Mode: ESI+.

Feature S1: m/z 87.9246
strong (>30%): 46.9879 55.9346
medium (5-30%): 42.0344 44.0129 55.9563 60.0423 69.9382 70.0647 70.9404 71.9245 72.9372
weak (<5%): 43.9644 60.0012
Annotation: Reads as inorganic or metal-containing ion.

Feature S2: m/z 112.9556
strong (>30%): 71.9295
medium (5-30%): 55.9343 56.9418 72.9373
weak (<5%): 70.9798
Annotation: Reads as inorganic or metal-containing ion.

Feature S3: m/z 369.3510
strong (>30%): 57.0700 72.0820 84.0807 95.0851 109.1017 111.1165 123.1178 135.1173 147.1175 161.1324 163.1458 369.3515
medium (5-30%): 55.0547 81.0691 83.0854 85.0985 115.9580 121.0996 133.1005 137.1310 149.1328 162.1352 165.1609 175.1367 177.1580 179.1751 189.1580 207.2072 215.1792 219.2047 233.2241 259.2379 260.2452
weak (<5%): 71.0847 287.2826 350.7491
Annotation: By mass alone: 161.1324 C12H17+, 149.1328 C11H17+, 147.1175 C11H15+, 135.1173 C10H15+, 133.1005 C10H13+, 111.1165 C8H15+, 109.1017 C8H13+, 95.0851 C7H11+, 84.0807 C5H10N+, 83.0854 C6H11+, 81.0691 C6H9+, 71.0847 C5H11+, 57.0700 C4H9+, 55.0547 C4H7+. Possible markers: 84.0807 (lysine or pipecolate immonium). No confident formula. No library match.

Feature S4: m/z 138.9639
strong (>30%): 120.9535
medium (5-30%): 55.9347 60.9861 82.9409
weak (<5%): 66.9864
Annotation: Reads as inorganic or metal-containing ion.

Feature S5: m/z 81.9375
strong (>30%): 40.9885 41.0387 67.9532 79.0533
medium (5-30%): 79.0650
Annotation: No confident formula. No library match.

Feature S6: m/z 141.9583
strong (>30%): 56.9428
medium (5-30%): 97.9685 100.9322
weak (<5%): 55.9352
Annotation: Reads as inorganic or metal-containing ion.

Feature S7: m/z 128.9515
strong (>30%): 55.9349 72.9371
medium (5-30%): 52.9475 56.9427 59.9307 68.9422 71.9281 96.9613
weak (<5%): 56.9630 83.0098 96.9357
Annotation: Reads as inorganic or metal-containing ion.

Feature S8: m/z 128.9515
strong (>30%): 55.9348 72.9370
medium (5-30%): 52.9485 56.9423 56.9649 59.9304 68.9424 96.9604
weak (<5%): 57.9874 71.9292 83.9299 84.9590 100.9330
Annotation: Reads as inorganic or metal-containing ion.

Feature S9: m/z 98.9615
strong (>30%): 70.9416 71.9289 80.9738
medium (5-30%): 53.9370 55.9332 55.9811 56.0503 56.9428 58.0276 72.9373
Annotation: Reads as inorganic or metal-containing ion.

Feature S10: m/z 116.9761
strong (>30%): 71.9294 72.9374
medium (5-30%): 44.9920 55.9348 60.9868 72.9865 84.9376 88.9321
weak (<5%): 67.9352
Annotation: Reads as inorganic or metal-containing ion.

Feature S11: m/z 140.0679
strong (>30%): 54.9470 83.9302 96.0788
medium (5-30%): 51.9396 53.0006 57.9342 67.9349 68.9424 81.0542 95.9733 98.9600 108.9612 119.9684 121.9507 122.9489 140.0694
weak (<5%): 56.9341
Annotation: Tentative composition C5H11NNaO2+. This spectrum alone may not be enough to confirm it. Much of the strong signal is not assigned to this ion.

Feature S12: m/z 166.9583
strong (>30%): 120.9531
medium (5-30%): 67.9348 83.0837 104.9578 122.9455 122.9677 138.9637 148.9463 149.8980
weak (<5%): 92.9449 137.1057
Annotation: Reads as inorganic or metal-containing ion.

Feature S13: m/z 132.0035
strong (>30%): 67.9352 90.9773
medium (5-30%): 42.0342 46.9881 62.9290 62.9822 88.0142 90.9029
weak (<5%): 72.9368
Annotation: Reads as inorganic or metal-containing ion.

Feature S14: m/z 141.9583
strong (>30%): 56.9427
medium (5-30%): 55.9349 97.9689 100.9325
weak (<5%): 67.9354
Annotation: Reads as inorganic or metal-containing ion.

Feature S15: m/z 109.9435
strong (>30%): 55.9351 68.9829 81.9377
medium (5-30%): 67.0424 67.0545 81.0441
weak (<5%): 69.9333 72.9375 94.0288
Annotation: Reads as inorganic or metal-containing ion.

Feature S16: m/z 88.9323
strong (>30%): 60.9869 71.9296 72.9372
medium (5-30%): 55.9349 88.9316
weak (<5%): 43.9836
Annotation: Reads as inorganic or metal-containing ion.

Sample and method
Source: Homo sapiens
MS platform: 6545 Q-TOF LC/MS
Dataset: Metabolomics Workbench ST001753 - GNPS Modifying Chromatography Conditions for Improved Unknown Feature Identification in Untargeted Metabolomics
Keywords: GNPS
Repository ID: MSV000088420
